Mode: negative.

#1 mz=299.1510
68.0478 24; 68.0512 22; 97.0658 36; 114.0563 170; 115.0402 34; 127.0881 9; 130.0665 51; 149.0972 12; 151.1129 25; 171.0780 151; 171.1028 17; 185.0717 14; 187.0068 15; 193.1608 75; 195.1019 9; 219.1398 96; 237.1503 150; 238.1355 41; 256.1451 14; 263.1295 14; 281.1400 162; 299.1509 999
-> Ion C15H23O6-, likely [M-H]- of C15H24O6; structure open. It comes off at 372 s. CE 30.

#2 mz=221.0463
52.9809 16; 54.9205 16; 55.0190 34; 67.8895 138; 100.8493 15; 131.0503 55 C9H7O- (C2H2O4 lost); 133.0661 999 C9H9O- (C2O4 lost); 134.0694 34; 148.9944 18; 150.0024 29; 159.0454 95 C10H7O2- (CH2O3 lost); 177.0562 51 C10H9O3- (CO2 lost); 178.0336 161; 203.0359 33; 205.9810 16; 221.0462 98 precursor
-> [M-H]- of C11H10O5, probably 2-Succinylbenzoate, O=C(O)CCC(=O)c1ccccc1C(=O)O. Class: Organooxygen compounds. (p = 0.72). It comes off at 373 s. CE 30.
Structure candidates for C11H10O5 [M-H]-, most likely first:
- 0.72 2-Succinylbenzoate, O=C(O)CCC(=O)c1ccccc1C(=O)O
- 0.28 something else

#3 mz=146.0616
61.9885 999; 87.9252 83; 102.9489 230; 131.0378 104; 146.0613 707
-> Best ion formula, uncertain: C9H8NO-. Another ion of the same compound would help confirm this. Some main peaks are unassigned, so the spectrum may be mixed. It comes off at 382 s. CE 30.

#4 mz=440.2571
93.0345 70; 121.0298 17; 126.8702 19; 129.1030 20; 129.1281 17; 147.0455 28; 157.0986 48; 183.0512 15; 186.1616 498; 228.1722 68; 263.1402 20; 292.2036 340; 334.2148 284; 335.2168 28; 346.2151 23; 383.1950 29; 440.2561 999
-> Tentative formulas, best first: C25H34N3O4-, score 0.26; C22H38N3O4S-, score 0.12. It comes off at 391 s. CE 30.

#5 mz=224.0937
59.0140 774 C2H3O2-; 92.9733 13; 94.0299 241 C5H4NO-; 104.9285 34; 124.0406 999 C6H6NO2-; 135.0816 17; 147.0824 31; 165.0928 25; 207.1037 14; 209.1698 13; 224.0933 283 precursor
-> Best ion formula, uncertain: C11H14NO4-. (p = 0.54). It comes off at 393 s. CE 30.
Structure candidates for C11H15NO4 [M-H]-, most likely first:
- 0.13 1-O-tert-butyl 2-O-methyl pyrrole-1,2-dicarboxylate, COC(=O)c1cccn1C(=O)OC(C)(C)C
- 0.87 something else

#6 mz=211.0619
53.0101 112; 67.9258 999; 119.0507 367 C8H7O- (C2H4O4 lost); 121.0661 393 C8H9O- (C2H2O4 lost); 123.0282 137; 165.0560 938 C9H9O3- (CH2O2 lost); 182.8847 209
-> The ion is C10H11O5-. Class: Phenylpropanoic acids. (p = 1.00). It comes off at 414 s. CE 30.

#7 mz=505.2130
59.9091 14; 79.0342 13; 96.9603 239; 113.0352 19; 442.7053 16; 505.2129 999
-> Tentative formulas, best first: C24H33N4O6S-, score 0.14. It comes off at 414 s. CE 30.

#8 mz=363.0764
79.9575 387; 80.9653 286 HO3S-; 177.0927 28 C11H13O2-; 182.0563 27; 192.0795 80 C11H12O3-•; 205.0874 38 C12H13O3-; 207.0673 52 C11H11O4-; 207.1029 86 C12H15O3-; 209.0817 44 C11H13O4-; 222.0898 84 C12H14O4-•; 229.2918 21; 237.1138 211 C13H17O4-; 250.0841 28; 268.0971 45; 283.1190 43 C14H19O6- (SO3 lost); 363.0762 999 precursor
-> Ion C14H19O9S-, likely [M-H]- of C14H20O9S; structure open. (p = 0.90). It comes off at 416 s. CE 30.

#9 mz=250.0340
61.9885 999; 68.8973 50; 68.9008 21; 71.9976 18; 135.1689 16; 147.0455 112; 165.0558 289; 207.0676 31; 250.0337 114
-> Tentative formulas, best first: C4H13NO9P-, score 0.13. It comes off at 421 s. CE 30.

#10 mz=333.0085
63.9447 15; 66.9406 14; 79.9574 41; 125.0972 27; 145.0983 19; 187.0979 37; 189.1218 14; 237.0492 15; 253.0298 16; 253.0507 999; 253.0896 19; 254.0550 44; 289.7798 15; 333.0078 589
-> Neutral losses: SO3 to 253.0507. Tentative formulas, best first: C15H9O7S-, score 0.17. It comes off at 453 s. CE 30.

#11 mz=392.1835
98.0245 124 C4H4NO2-; 113.0358 59 C4H5N2O2-; 124.0771 52 C7H10NO-; 129.1035 39; 147.0456 131 C9H7O2-; 155.0831 57 C7H11N2O2-; 164.0719 409 C9H10NO2-; 165.1038 82 C9H13N2O-; 166.0873 241 C9H12NO2-; 183.1142 44 C9H15N2O2-; 199.0647 63; 209.0937 51 C10H13N2O3-; 257.1665 59 C16H21N2O-; 259.1451 53 C15H19N2O2-; 277.1564 66 C15H21N2O3-; 295.1457 35; 313.1558 196 C18H21N2O3- (CH5NO3 lost); 357.1459 999 C19H21N2O5- (H2O + NH3 lost); 357.1909 37; 358.1508 41; 374.1725 699 C19H24N3O5- (H2O lost); 392.1827 625 precursor
-> [M-H]- of C19H27N3O6; a weak lead is Asp-Leu-Phe, CC(C)CC(NC(=O)C(N)CC(=O)O)C(=O)NC(Cc1ccccc1)C(=O)O or something close to it. Class: Polypeptides. (p = 0.52). It comes off at 454 s. CE 30.
Structure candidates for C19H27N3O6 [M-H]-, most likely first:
- 0.20 Asp-Ile-Phe, CCC(C)C(NC(=O)C(N)CC(=O)O)C(=O)NC(Cc1ccccc1)C(=O)O
- 0.13 Asp-Leu-Phe, CC(C)CC(NC(=O)C(N)CC(=O)O)C(=O)NC(Cc1ccccc1)C(=O)O
- 0.67 something else

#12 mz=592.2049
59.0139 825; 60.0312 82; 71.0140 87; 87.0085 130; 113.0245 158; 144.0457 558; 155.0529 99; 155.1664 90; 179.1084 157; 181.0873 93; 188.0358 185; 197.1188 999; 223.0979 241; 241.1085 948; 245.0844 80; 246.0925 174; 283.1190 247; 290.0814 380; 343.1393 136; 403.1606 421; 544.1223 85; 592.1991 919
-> Tentative formulas, best first: C28H34NO13-, score 0.85. Top candidate: [M-H]- of C28H35NO13. Assuming C28H34NO13-: fragment formulas: 403.1606 C18H27O10-, 343.1393 C16H23O8-, 290.0814 C18H12NO3-, 283.1190 C14H19O6-, 246.0925 C17H12NO-, 241.1085 C12H17O5-, 223.0979 C12H15O4-, 197.1188 C11H17O3-, 188.0358 C10H6NO3-, 181.0873 C10H13O3-, 179.1084 C11H15O2-, 144.0457 C9H6NO-, 113.0245 C5H5O3-, 87.0085 C3H3O3-, 71.0140 C3H3O2-, 59.0139 C2H3O2-. It comes off at 477 s. CE 30.

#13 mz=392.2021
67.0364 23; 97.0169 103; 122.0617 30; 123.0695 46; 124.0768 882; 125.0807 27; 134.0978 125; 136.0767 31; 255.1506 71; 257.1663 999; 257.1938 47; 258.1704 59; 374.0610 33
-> Tentative formulas, best first: C20H30N3O3S-, score 0.76. Top candidate: [M-H]- of C20H31N3O3S. Assuming C20H30N3O3S-: assigned ions: 257.1663 C16H21N2O-, 255.1506 C16H19N2O-, 134.0978 C9H12N-, 124.0768 C7H10NO-. It comes off at 486 s. CE 30.

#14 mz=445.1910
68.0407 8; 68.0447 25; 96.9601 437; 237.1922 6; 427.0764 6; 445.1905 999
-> Tentative formulas, best first: C21H33O8S-, score 0.10. It comes off at 487 s. CE 30.

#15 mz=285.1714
70.9876 24; 73.0295 999 C3H5O2-; 97.0654 23; 99.0452 36; 128.0461 23; 158.0529 22; 161.0703 22; 214.8707 24; 222.8573 26; 285.1709 852 precursor
-> Best ion formula, uncertain: C15H25O5-. (p = 0.75). It comes off at 506 s. CE 30.

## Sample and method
MS platform: Thermo Scientific Q Exactive Plus
Accession: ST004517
